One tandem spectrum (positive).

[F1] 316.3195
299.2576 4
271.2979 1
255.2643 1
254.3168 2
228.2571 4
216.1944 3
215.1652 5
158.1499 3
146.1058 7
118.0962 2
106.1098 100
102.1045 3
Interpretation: Best ion formula, uncertain: C19H42NO2+. This scan alone may not settle the call. Much of the strong signal is not assigned to this ion. Retention 11.3 min.

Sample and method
MS platform: LTQ Orbitrap Velos (Thermo Scientific)
Preparation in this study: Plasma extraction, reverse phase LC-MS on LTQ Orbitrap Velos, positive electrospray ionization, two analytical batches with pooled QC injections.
This injection: run type: pooled QC
Data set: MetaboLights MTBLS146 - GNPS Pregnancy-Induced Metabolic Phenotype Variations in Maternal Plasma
Keywords: Homo sapiens
Accession: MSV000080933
